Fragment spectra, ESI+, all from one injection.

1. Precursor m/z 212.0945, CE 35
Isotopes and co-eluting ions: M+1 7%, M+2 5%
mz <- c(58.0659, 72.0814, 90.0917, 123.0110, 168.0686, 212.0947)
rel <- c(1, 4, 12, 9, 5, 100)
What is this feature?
The ion is C7H18NO4S+. Observed at 1281 s.
Annotated peaks: 58.0659 C3H8N+; 72.0814 C4H10N+; 90.0917 C4H12NO+; 123.0110 C3H7O3S+ loss of C4H11NO; 168.0686 C5H14NO3S+ loss of C2H4O; 212.0947 C7H18NO4S+ (precursor)
Candidates for C7H17NO4S [M+H]+, with the chance of each: 0.30 C[N+](C)(CCO)CCCS(=O)(=O)[O-]; 0.70 none of these

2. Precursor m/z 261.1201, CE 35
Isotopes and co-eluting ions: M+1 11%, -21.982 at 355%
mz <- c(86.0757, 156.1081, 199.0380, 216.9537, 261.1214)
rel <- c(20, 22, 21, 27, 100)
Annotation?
The ion is C12H18N2NaO3+. Another ion of the same compound would help confirm this. Observed at 1281 s.

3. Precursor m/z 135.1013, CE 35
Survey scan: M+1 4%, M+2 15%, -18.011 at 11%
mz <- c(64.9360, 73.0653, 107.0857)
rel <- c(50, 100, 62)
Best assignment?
C6H15O3+; most likely C6H14O3 as [M+H]+. No structure assigned. Observed at 1284 s.

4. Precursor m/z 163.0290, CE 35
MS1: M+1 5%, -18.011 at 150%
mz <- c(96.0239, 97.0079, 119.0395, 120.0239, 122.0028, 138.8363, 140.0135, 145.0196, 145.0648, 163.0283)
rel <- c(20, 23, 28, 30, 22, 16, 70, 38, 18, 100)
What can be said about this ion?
Losses from the precursor: H2O to 145.0196, HNCO to 120.0239, CO2 to 119.0395. Observed at 1327 s.

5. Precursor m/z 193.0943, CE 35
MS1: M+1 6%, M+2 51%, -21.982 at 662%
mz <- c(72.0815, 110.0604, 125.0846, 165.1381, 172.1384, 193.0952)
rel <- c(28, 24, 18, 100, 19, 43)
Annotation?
The ion is C8H14N2NaO2+. Another ion of the same compound would help confirm this. Observed at 1330 s.

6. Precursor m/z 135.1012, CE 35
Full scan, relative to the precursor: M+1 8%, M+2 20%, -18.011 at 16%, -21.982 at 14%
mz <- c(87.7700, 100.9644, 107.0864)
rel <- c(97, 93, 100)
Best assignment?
Best ion formula, uncertain: C6H15O3+. A better scan would help confirm this. Much of the strong signal is not assigned to this ion. Observed at 1425 s.

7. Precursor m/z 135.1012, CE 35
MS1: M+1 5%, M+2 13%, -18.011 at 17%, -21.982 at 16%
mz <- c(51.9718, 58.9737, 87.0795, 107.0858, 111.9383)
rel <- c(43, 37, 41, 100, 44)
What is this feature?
Best ion formula, uncertain: C6H15O3+. Much of the strong signal is not assigned to this ion. Observed at 1452 s.

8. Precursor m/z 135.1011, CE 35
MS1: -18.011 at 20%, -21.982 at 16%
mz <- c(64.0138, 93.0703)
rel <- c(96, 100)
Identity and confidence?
The ion is C6H15O3+. A better scan would help confirm this. Observed at 1490 s.

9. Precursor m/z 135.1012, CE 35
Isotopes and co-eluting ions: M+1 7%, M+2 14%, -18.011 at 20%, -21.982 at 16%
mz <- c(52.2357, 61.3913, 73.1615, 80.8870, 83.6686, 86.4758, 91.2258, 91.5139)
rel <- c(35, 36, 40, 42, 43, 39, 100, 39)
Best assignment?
The ion is C6H15O3+. A better scan would help confirm this. Much of the strong signal is not assigned to this ion. Observed at 1608 s.

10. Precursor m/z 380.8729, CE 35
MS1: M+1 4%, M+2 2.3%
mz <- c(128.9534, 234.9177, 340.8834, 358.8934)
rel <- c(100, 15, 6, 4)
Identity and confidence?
Likely inorganic or metal-containing ion. Observed at 1676 s.

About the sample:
Species: Mus musculus
MS platform: Thermo Q Exactive Orbitrap
Sample: method: HILIC, polarity switching, 13C-glucose tracing; material: placenta; genotype: Akita (diabetic dam); chromatography: HILIC; SeQuant ZIC-HILIC (150 x 2.1mm,5um)
Data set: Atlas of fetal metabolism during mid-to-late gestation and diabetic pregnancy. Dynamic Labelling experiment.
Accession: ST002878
